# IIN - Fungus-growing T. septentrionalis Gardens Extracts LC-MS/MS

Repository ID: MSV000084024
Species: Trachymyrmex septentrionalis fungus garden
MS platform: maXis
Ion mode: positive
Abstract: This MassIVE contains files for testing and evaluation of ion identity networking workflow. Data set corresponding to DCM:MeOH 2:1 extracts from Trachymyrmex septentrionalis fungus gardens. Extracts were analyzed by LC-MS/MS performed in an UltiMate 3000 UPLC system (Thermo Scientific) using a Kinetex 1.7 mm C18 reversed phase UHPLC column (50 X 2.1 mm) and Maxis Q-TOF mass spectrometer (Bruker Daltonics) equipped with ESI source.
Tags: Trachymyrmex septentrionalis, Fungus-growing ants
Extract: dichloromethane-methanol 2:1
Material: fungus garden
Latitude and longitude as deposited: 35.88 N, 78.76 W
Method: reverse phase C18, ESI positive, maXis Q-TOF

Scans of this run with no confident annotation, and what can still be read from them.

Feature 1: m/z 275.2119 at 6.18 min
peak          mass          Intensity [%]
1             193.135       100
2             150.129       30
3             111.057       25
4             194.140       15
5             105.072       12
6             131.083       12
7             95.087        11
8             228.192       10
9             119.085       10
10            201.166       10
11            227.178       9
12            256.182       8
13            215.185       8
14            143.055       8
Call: C17H27N2O+; most likely C17H26N2O as [M+H]+. No structure assigned.

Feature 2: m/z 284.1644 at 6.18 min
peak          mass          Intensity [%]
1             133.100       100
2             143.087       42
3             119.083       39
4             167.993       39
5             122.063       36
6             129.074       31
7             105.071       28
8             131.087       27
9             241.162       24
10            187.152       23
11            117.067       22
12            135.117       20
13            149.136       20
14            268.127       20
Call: Ion formula probably C18H22NO2+. Some main peaks are unassigned, so the spectrum may be mixed.

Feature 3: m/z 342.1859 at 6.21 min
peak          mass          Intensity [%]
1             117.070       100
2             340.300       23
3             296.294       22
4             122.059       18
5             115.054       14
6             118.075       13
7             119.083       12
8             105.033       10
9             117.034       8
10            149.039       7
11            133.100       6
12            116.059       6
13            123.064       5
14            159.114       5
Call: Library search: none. No confident formula. Fragments with one fitting formula: 117.070 C9H9+, 115.054 C9H7+.

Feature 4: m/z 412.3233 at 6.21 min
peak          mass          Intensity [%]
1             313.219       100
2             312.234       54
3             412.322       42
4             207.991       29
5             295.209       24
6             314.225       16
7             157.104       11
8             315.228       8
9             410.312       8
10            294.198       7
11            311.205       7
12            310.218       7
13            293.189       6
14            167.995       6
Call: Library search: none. Ranked ion formulas (unconfirmed): C24H46NO2S+ 0.65; C27H42NO2+ 0.15. If right, neutral C24H45NO2S, [M+H]+. Under C24H46NO2S+: main product ions: 313.219 C18H33O2S+, 312.234 C18H34NOS+, 311.205 C18H31O2S+, 310.218 C18H32NOS+, 295.209 C18H31OS+, 157.104 C9H17S+.

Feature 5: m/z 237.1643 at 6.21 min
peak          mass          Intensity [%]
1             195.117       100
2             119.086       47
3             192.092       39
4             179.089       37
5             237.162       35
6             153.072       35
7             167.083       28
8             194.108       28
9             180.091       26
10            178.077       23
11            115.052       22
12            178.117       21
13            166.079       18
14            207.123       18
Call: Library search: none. Ranked ion formulas (unconfirmed): C18H21+ 0.87. Under C18H21+: fragments: 195.117 C15H15+, 119.086 C9H11+. Precursor loses C3H6 to 195.117.

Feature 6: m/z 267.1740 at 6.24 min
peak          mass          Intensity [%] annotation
1             185.132       100           C14H17+
2             157.102       69            C12H13+
3             170.109       52
4             142.078       27
5             143.086       26            C11H11+
6             133.103       18
7             186.137       17
8             155.086       16            C12H11+
9             134.099       16
10            129.073       12
11            184.141       11
12            149.129       9
13            211.108       9
14            129.144       9
Call: Ion formula probably C19H23O+.

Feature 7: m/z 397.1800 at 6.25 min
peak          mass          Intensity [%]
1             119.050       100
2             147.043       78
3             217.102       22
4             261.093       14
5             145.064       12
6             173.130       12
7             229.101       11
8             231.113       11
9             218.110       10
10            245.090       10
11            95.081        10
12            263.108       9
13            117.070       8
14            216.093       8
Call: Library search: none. No confident formula. Fragments with one fitting formula: 117.070 C9H9+.

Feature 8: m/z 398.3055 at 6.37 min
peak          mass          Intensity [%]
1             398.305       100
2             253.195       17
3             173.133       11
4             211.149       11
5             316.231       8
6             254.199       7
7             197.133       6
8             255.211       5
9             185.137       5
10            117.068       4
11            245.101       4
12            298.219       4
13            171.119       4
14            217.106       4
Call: Ion formula probably C26H40NO2+.

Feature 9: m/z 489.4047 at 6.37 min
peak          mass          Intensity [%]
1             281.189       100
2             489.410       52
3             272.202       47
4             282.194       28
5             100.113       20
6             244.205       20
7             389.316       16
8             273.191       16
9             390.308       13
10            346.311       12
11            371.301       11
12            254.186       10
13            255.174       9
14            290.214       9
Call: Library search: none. Ranked ion formulas (unconfirmed): C30H53N2O3+ 0.17.

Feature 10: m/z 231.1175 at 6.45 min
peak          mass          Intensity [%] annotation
1             216.094       100
2             215.084       84            C17H11+
3             115.054       21            C9H7+
4             153.074       20
5             202.080       18
6             151.035       17
7             229.100       17
8             231.116       16            precursor
9             204.087       14
10            217.097       11
11            189.005       10
12            190.080       10
13            135.098       10
14            114.037       9
Call: Ion formula probably C18H15+.

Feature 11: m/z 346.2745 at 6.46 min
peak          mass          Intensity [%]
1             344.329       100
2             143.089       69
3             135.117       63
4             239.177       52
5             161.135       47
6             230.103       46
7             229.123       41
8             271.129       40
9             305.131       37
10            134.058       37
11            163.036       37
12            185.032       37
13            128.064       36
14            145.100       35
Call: Ion formula probably C22H36NO2+. Some main peaks are unassigned, so the spectrum may be mixed.

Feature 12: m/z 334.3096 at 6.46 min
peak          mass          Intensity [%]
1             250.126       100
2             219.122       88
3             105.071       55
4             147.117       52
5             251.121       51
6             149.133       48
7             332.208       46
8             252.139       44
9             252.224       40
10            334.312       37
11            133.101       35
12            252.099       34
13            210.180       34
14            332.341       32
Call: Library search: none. No confident formula. Fragments with one fitting formula: 149.133 C11H17+, 147.117 C11H15+, 133.101 C10H13+, 105.071 C8H9+.

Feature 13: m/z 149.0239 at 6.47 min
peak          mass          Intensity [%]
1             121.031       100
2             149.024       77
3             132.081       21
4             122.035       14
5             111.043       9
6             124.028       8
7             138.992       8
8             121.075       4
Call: Ion formula probably C8H5O3+. May be an in-source fragment.

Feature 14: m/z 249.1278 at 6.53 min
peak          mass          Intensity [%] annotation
1             216.093       100
2             133.066       84            C9H9O+
3             215.086       59            C17H11+
4             157.099       35
5             117.069       32            C9H9+
6             219.114       23
7             179.087       23
8             231.115       22            C18H15+
9             232.121       22
10            141.070       21            C11H9+
11            181.098       20
12            133.099       19
13            153.067       19
14            183.116       17            C14H15+
Call: Ion formula probably C18H17O+.
Possible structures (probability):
0.05 2,5-diphenylhex-3-yne-2,5-diol, CC(O)(C#CC(C)(O)c1ccccc1)c1ccccc1 as [M+H-H2O]+
0.05 11-methyl-16,17-dihydro-15H-cyclopenta[a]phenanthren-17-ol, Cc1cc2c(c3ccc4ccccc4c13)CCC2O as [M+H]+
0.90 not listed

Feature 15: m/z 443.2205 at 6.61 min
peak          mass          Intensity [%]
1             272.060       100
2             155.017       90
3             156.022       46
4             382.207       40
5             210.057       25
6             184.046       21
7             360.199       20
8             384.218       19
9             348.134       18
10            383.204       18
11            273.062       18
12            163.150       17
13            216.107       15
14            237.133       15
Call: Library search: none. Ranked ion formulas (unconfirmed): C21H35N2O6S+ 0.09.

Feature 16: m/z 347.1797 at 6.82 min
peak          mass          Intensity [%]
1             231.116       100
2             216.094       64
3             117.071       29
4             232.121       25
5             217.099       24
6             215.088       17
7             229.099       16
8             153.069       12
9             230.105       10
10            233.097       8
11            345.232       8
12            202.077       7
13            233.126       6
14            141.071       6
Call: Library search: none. No confident formula. Fragments with one fitting formula: 141.071 C11H9+, 117.071 C9H9+.

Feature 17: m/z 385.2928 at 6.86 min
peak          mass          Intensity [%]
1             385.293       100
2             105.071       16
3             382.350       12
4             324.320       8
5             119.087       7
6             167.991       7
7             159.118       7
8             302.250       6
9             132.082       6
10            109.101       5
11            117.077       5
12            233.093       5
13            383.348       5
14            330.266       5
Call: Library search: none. No confident formula. Fragments with one fitting formula: 159.118 C12H15+, 132.082 C9H10N+.

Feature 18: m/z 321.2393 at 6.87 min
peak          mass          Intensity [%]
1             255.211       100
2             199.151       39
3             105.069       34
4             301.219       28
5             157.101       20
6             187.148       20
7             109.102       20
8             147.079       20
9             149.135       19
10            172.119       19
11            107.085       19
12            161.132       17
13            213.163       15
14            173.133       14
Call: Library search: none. No confident formula. Fragments with one fitting formula: 109.102 C8H13+.

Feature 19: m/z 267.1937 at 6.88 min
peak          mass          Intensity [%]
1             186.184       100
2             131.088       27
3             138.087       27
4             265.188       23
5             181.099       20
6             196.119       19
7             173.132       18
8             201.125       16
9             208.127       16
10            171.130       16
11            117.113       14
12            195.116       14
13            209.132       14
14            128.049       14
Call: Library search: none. No confident formula. Fragments with one fitting formula: 117.113 C4H13N4+.

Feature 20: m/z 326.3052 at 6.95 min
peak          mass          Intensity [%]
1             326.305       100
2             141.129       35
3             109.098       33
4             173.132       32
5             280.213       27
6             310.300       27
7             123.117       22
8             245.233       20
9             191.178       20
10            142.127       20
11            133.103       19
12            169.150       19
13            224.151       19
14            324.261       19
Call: Composition C20H40NO2+; not identified further. Some main peaks are unassigned, so the spectrum may be mixed.

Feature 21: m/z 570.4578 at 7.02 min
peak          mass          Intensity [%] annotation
1             371.224       100
2             133.086       88            C6H13O3+
3             177.112       72            C8H17O4+
4             283.175       19            C12H27O7+
5             372.222       13            C15H34NO9+
6             221.135       12
7             239.145       11            C17H19O+
8             284.178       11
9             134.086       10
10            492.263       9
11            334.250       8
12            212.117       8
13            213.097       7             C7H17O7+
14            265.162       7
Call: Ion formula probably C29H64NO9+.
Possible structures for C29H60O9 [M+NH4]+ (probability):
0.15 CCCCCCCCCCCCCOCCOCCOCCOCCOCCOCCOCCOCCO
0.05 CC(C)CCCCCCCCCCOCCOCCOCCOCCOCCOCCOCCOCCO
0.80 not listed

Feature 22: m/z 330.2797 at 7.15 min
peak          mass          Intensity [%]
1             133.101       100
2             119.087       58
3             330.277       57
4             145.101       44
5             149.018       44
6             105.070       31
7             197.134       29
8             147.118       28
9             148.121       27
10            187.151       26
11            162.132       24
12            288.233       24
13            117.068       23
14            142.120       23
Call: Ion formula probably C22H36NO+. Some main peaks are unassigned, so the spectrum may be mixed.

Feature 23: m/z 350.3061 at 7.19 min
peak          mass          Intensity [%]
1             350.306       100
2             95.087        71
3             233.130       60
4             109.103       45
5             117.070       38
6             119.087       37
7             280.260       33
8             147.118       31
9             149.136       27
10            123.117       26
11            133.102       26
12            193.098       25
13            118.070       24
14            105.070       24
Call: Composition C22H40NO2+; not identified further. Some main peaks are unassigned, so the spectrum may be mixed.

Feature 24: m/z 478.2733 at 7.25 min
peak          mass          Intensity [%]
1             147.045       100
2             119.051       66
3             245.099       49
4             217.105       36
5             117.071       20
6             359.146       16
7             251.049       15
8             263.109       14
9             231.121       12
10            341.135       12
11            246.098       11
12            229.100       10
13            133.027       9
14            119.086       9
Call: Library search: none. No confident formula. Fragments with one fitting formula: 119.086 C9H11+, 117.071 C9H9+.

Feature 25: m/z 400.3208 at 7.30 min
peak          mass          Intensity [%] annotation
1             400.319       100           precursor
2             105.070       80            C8H9+
3             131.086       73            C10H11+
4             117.072       40
5             143.085       38            C11H11+
6             129.070       36            C10H9+
7             215.142       36            C15H19O+
8             257.190       34            C18H25O+
9             157.102       26            C12H13+
10            398.378       25
11            145.101       25            C11H13+
12            155.085       23            C12H11+
13            330.277       20            C22H36NO+
14            235.136       19
Call: Ion formula probably C26H42NO2+.
Possible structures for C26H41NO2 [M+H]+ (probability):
0.13 CC(C1C(O)CC2(C)C3CCC4C(C)(C)C(=O)C=CC45CC35CCC12C)N(C)C
0.87 not listed

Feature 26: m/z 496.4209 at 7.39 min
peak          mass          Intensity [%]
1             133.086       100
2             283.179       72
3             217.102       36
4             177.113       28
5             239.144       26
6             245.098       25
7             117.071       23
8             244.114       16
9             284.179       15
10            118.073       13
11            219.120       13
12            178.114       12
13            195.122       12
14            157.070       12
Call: Ion formula probably C26H58NO7+.

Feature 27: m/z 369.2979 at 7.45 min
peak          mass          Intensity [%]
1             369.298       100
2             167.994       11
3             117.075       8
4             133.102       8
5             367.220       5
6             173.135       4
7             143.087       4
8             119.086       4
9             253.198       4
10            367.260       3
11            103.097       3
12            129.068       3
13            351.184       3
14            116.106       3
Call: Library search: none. No confident formula. Fragments with one fitting formula: 133.102 C10H13+, 119.086 C9H11+, 103.097 C3H11N4+.

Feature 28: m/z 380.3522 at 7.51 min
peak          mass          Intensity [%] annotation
1             100.112       100           C6H14N+
2             300.230       62
3             155.146       56
4             173.132       51            C13H17+
5             133.102       47            C10H13+
6             380.351       39            precursor
7             159.116       32            C12H15+
8             263.239       27
9             109.102       24            C8H13+
10            111.116       23            C8H15+
11            185.133       22            C14H17+
12            95.087        21            C7H11+
13            131.085       20            C10H11+
14            298.225       19
Call: Ion formula probably C24H46NO2+.

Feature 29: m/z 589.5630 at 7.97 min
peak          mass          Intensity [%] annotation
1             306.276       100           C18H37NNaO+
2             284.295       24            C18H38NO+
3             307.278       22
4             308.291       7             C18H39NNaO+
5             105.071       5             C8H9+
Call: Ion formula probably C36H74N2NaO2+.
